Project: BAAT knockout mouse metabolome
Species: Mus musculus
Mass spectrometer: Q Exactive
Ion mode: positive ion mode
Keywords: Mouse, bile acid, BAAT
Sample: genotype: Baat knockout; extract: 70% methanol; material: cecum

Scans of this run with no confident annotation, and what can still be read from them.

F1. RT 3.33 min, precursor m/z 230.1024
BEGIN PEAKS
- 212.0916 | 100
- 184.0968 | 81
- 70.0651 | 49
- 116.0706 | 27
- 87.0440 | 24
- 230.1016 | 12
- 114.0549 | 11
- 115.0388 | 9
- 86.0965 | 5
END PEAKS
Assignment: Likely 1-(4-carboxybutanoyl)pyrrolidine-2-carboxylic acid, O=C(O)CCCC(=O)N1CCCC1C(=O)O (C10H15NO5, [M+H]+). Likely class: Carboxylic acids and derivatives.
Annotated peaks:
  70.0651 = C4H8N+ pyrrolinium (proline/pyrrolidine immonium)
  86.0965 = C5H12N+
  87.0440 = C4H7O2+ from *CCCC(=O)O
  114.0549 = C5H8NO2+ from *N1CCCC1C(=O)O
  115.0388 = C5H7O3+ from *C(=O)CCCC(=O)O
  116.0706 = C5H10NO2+ from *N1CCCC1C(=O)O
  184.0968 = C9H14NO3+
  212.0916 = C10H14NO4+
  230.1016 = precursor
Chance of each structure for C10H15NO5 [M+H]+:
  0.71 1-(4-carboxybutanoyl)pyrrolidine-2-carboxylic acid, O=C(O)CCCC(=O)N1CCCC1C(=O)O
  0.03 1-[(3R)-3-carboxybutanoyl]pyrrolidine-2-carboxylic acid, CC(CC(=O)N1CCCC1C(=O)O)C(=O)O
  0.26 something else

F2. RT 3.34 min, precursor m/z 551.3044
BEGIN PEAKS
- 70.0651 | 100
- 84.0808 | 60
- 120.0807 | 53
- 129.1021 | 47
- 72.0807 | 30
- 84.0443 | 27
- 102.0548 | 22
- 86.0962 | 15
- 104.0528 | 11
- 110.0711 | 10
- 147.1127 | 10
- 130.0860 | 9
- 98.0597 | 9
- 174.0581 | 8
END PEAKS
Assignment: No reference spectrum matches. Tentative formulas, best first: C31H43N4O3S+ (score 0.13, explains 100%). Low-mass fragments fit 147.1127 C6H15N2O2+, 130.0860 C6H12NO2+, 129.1021 C6H13N2O+, 120.0807 C8H10N+, 110.0711 C5H8N3+, 102.0548 C4H8NO2+, 98.0597 C5H8NO+, 86.0962 C5H12N+, 84.0808 C5H10N+, 84.0443 C4H6NO+, 72.0807 C4H10N+, 70.0651 C4H8N+. Often a marker: 120.0807 (phenylalanine immonium), 84.0808 (lysine or pipecolate immonium), 84.0443 (glutamate or glutamine fragment); isomers are possible.

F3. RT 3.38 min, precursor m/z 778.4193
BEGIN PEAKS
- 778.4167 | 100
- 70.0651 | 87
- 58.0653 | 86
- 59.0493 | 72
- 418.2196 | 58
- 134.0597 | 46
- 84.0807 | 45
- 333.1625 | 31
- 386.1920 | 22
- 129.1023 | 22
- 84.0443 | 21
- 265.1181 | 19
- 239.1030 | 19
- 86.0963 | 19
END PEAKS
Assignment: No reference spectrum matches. Formula: undetermined. Low-mass fragments fit 129.1023 C6H13N2O+, 86.0963 C5H12N+, 84.0807 C5H10N+, 84.0443 C4H6NO+, 70.0651 C4H8N+, 59.0493 C3H7O+, 58.0653 C3H8N+. Often a marker: 86.0963 (leucine or isoleucine immonium), 84.0807 (lysine or pipecolate immonium), 84.0443 (glutamate or glutamine fragment); isomers are possible.

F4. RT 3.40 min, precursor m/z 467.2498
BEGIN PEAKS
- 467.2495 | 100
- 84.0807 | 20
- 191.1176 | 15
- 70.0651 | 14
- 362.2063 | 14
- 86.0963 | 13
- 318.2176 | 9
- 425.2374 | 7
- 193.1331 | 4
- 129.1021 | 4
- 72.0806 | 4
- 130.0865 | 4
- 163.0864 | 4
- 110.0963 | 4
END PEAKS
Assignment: Ion formula probably C22H35N4O7+. Likely class: Carboxylic acids and derivatives.
Annotated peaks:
  70.0651 = C4H8N+
  72.0806 = C4H10N+
  84.0807 = C5H10N+
  86.0963 = C5H12N+
  110.0963 = C7H12N+
  129.1021 = C6H13N2O+
  130.0865 = C6H12NO2+
  163.0864 = C9H11N2O+
  191.1176 = C11H15N2O+
  193.1331 = C11H17N2O+
  318.2176 = C18H28N3O2+
  362.2063 = C19H28N3O4+
  425.2374 = C20H33N4O6+
  467.2495 = precursor
Chance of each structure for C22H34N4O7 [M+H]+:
  0.11 CC(=O)NC(CCCCN=c1ccn(CCCCC(NC(C)=O)C(=O)O)c(C)c1O)C(=O)O
  0.89 something else

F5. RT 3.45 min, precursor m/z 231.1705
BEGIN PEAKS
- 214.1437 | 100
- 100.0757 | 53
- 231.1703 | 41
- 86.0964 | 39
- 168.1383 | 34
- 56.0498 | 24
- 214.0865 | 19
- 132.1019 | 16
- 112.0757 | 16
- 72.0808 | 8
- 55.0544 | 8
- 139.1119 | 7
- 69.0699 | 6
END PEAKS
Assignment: [M+H]+ of C11H22N2O3; a weak lead is 2-(5-aminopentanoylamino)-4-methylpentanoic acid, CC(C)CC(NC(=O)CCCCN)C(=O)O or something close to it.
Annotated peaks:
  55.0544 = C4H7+
  56.0498 = C3H6N+
  69.0699 = C5H9+
  72.0808 = C4H10N+
  86.0964 = C5H12N+
  100.0757 = C5H10NO+
  112.0757 = C6H10NO+
  132.1019 = C6H14NO2+
  139.1119 = C9H15O+
  168.1383 = C10H18NO+
  214.1437 = C11H20NO3+
  231.1703 = precursor
Chance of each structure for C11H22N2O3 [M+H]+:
  0.55 2-(5-aminopentanoylamino)-4-methylpentanoic acid, CC(C)CC(NC(=O)CCCCN)C(=O)O
  0.45 something else

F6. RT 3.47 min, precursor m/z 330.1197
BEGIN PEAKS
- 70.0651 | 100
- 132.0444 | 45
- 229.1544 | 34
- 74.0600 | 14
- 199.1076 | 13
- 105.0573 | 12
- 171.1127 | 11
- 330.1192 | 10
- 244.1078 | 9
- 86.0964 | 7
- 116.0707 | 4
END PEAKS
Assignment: C15H16N5O4+; most likely C15H15N5O4 as [M+H]+. No structure assigned.
Annotated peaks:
  70.0651 = C4H8N+
  74.0600 = C3H8NO+
  105.0573 = C7H7N+•
  116.0707 = C5H10NO2+
  132.0444 = C8H6NO+
  244.1078 = C13H14N3O2+
  330.1192 = precursor

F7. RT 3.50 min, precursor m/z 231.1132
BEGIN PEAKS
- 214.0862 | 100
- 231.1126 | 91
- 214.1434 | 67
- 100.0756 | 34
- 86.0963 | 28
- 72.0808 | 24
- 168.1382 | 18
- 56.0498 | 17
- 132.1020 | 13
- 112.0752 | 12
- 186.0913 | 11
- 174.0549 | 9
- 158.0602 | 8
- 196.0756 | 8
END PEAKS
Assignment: Ion formula probably C13H15N2O2+. This scan alone may not settle the call.
Annotated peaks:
  56.0498 = C3H6N+
  72.0808 = C4H10N+
  100.0756 = C5H10NO+
  112.0752 = C6H10NO+
  158.0602 = C10H8NO+
  174.0549 = C10H8NO2+
  186.0913 = C12H12NO+
  196.0756 = C13H10NO+
  214.0862 = C13H12NO2+
  231.1126 = precursor

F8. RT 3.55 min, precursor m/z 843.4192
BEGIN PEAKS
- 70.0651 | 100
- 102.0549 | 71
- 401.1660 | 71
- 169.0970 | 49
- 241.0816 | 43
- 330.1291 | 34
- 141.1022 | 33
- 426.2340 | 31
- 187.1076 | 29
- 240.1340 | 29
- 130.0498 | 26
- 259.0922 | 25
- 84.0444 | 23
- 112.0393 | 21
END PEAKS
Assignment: Ion formula probably C35H59N10O14+. This ion alone may not settle the call.
Annotated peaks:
  70.0651 = C4H8N+
  84.0444 = C4H6NO+
  102.0549 = C4H8NO2+
  112.0393 = C5H6NO2+
  130.0498 = C5H8NO3+
  141.1022 = C7H13N2O+
  169.0970 = C8H13N2O2+
  187.1076 = C8H15N2O3+
  240.1340 = C11H18N3O3+
  241.0816 = C10H13N2O5+
  259.0922 = C10H15N2O6+
  330.1291 = C13H20N3O7+

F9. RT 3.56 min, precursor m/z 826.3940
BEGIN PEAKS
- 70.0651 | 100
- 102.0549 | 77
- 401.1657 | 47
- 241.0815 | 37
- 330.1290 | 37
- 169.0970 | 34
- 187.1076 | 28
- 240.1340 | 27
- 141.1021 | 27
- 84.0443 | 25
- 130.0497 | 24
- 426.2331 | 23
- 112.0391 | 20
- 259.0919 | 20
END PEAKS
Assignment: C35H56N9O14+; most likely C35H55N9O14 as [M+H]+. No structure assigned.
Annotated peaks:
  70.0651 = C4H8N+
  84.0443 = C4H6NO+
  102.0549 = C4H8NO2+
  112.0391 = C5H6NO2+
  130.0497 = C5H8NO3+
  141.1021 = C7H13N2O+
  169.0970 = C8H13N2O2+
  187.1076 = C8H15N2O3+
  240.1340 = C11H18N3O3+
  241.0815 = C10H13N2O5+
  259.0919 = C10H15N2O6+
  330.1290 = C13H20N3O7+
Chance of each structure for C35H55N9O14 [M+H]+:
  0.21 CC(=O)NC(CO)C(=O)NC(CCC(=O)O)C(=O)NC(C)C(=O)NC(C)C(=O)N1CCCC1C(=O)NC(C)C(=O)NC(C)C(=O)N1CCCC1C(=O)NC(C)C(=O)O (in silico)
  0.79 something else

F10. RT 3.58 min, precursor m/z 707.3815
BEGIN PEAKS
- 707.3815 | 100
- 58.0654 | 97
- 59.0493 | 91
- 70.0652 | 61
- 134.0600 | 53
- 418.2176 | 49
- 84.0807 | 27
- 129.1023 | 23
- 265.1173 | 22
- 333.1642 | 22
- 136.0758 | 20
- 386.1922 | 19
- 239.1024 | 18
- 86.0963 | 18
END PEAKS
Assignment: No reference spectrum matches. Tentative formulas, best first: C30H55N6O13+ (score 0.14, explains 100%). Low-mass fragments fit 136.0758 C8H10NO+, 129.1023 C6H13N2O+, 86.0963 C5H12N+, 84.0807 C5H10N+, 70.0652 C4H8N+, 59.0493 C3H7O+, 58.0654 C3H8N+. Often a marker: 136.0758 (tyrosine immonium), 86.0963 (leucine or isoleucine immonium), 84.0807 (lysine or pipecolate immonium); isomers are possible.

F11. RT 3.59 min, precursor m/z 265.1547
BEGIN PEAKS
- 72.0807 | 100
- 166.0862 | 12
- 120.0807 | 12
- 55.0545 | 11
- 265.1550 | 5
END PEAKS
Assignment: Likely Valylphenylalanine, CC(C)C(N)C(=O)NC(Cc1ccccc1)C(=O)O or a close isomer (C14H20N2O3, [M+H]+).
Annotated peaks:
  55.0545 = C4H7+
  72.0807 = C4H10N+
  120.0807 = C8H10N+
  166.0862 = C9H12NO2+
  265.1550 = precursor
Chance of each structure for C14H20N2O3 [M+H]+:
  0.77 Valylphenylalanine, CC(C)C(N)C(=O)NC(Cc1ccccc1)C(=O)O
  0.23 something else

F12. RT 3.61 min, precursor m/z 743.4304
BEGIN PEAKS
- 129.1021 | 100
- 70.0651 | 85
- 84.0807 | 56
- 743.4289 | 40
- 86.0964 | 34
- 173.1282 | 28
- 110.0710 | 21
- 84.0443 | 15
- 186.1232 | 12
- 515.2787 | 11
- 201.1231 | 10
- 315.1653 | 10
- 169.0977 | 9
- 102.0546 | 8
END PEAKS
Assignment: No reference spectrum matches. Formula: undetermined. Low-mass fragments fit 173.1282 C8H17N2O2+, 129.1021 C6H13N2O+, 110.0710 C5H8N3+, 102.0546 C4H8NO2+, 86.0964 C5H12N+, 84.0807 C5H10N+, 84.0443 C4H6NO+, 70.0651 C4H8N+. Often a marker: 110.0710 (histidine immonium), 86.0964 (leucine or isoleucine immonium), 84.0807 (lysine or pipecolate immonium); isomers are possible.

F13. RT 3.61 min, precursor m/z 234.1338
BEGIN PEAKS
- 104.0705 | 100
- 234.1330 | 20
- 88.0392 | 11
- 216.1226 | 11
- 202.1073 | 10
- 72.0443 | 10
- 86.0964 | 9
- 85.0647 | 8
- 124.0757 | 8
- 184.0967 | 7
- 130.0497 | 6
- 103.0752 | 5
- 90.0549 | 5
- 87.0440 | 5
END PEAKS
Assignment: Tentatively Methyl pantothenate, COC(=O)CCNC(=O)C(O)C(C)(C)CO (C10H19NO5, [M+H]+).
Annotated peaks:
  72.0443 = C3H6NO+
  85.0647 = C5H9O+
  86.0964 = C5H12N+
  87.0440 = C4H7O2+
  88.0392 = C3H6NO2+
  90.0549 = C3H8NO2+
  103.0752 = C5H11O2+
  104.0705 = C4H10NO2+
  124.0757 = C7H10NO+
  130.0497 = C5H8NO3+
  184.0967 = C9H14NO3+
  202.1073 = C9H16NO4+
  216.1226 = C10H18NO4+
  234.1330 = precursor
Chance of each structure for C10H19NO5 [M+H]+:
  0.64 Methyl pantothenate, COC(=O)CCNC(=O)C(O)C(C)(C)CO
  0.36 something else

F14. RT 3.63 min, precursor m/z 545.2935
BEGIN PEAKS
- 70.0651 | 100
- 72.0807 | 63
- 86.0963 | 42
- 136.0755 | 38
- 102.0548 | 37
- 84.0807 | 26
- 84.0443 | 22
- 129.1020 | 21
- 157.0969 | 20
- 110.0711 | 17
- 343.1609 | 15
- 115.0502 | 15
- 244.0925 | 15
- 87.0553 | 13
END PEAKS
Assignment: Ion formula probably C23H41N6O9+. This scan alone may not settle the call.
Annotated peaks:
  70.0651 = C4H8N+
  72.0807 = C4H10N+
  84.0443 = C4H6NO+
  84.0807 = C5H10N+
  86.0963 = C5H12N+
  87.0553 = C3H7N2O+
  102.0548 = C4H8NO2+
  110.0711 = C5H8N3+
  115.0502 = C4H7N2O2+
  129.1020 = C6H13N2O+
  136.0755 = C8H10NO+
  157.0969 = C7H13N2O2+
  244.0925 = C9H14N3O5+
  343.1609 = C14H23N4O6+

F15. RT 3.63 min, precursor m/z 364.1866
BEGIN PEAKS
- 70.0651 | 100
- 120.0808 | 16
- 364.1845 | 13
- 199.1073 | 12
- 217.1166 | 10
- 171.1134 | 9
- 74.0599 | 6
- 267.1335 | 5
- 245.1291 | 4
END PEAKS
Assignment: Likely Pro-Thr-Phe, CC(O)C(NC(=O)C1CCCN1)C(=O)NC(Cc1ccccc1)C(=O)O or a close isomer (C18H25N3O5, [M+H]+).
Annotated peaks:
  70.0651 = C4H8N+
  74.0599 = C3H8NO+
  120.0808 = C8H10N+
  171.1134 = C8H15N2O2+
  199.1073 = C9H15N2O3+
  245.1291 = C14H17N2O2+
  267.1335 = C13H19N2O4+
  364.1845 = precursor
Chance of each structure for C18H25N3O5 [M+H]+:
  0.72 Pro-Thr-Phe, CC(O)C(NC(=O)C1CCCN1)C(=O)NC(Cc1ccccc1)C(=O)O
  0.28 something else
